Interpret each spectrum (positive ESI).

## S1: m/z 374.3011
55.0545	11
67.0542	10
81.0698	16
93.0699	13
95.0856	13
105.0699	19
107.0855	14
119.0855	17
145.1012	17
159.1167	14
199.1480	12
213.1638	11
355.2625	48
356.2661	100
Fragments with one fitting formula: 159.1167 C12H15+, 145.1012 C11H13+, 119.0855 C9H11+, 107.0855 C8H11+, 105.0699 C8H9+, 95.0856 C7H11+, 93.0699 C7H9+, 81.0698 C6H9+, 67.0542 C5H7+, 55.0545 C4H7+. RT 6.2 min.

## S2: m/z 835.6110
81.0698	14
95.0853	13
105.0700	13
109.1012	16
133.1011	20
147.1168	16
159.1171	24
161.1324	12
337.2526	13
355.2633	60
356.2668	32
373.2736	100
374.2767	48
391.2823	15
Ion formula probably C48H84NO10+. The selected precursor is its M+1 isotope peak. RT 5.7 min.

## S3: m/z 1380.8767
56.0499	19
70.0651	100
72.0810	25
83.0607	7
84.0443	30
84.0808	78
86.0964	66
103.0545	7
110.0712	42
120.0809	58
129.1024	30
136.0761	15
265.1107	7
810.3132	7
Fragments with one fitting formula: 136.0761 C8H10NO+, 129.1024 C6H13N2O+, 120.0809 C8H10N+, 110.0712 C5H8N3+, 103.0545 C8H7+, 86.0964 C5H12N+, 84.0808 C5H10N+, 84.0443 C4H6NO+, 83.0607 C4H7N2+, 72.0810 C4H10N+, 70.0651 C4H8N+, 56.0499 C3H6N+. RT 4.9 min.

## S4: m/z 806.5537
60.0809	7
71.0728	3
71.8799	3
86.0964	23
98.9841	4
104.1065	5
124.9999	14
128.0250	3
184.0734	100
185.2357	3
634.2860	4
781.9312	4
Ion C42H81NO11P+, likely [M+H]+ of C42H80NO11P; structure open. Likely class: Glycerophospholipids. RT 9.0 min.
Peak formulas, by exact mass: 60.0809 C3H10N+; 86.0964 C5H12N+; 104.1065 C5H14NO+; 124.9999 C2H6O4P+; 184.0734 C5H15NO4P+

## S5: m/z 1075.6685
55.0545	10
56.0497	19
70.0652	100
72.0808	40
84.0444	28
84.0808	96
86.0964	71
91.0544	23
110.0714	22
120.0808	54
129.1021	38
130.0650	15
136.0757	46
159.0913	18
Fragments with one fitting formula: 159.0913 C10H11N2+, 136.0757 C8H10NO+, 130.0650 C9H8N+, 129.1021 C6H13N2O+, 120.0808 C8H10N+, 110.0714 C5H8N3+, 91.0544 C7H7+, 86.0964 C5H12N+, 84.0808 C5H10N+, 84.0444 C4H6NO+, 72.0808 C4H10N+, 70.0652 C4H8N+, 56.0497 C3H6N+, 55.0545 C4H7+. RT 5.0 min.

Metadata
Source: Mus musculus
MS platform: Q Exactive
Preparation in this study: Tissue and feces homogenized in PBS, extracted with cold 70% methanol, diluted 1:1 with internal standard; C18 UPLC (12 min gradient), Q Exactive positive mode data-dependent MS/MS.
Material: gallbladder
Extract: 70% methanol
Dataset: BAAT knockout mouse metabolome
Keywords: Mouse, bile acid, BAAT
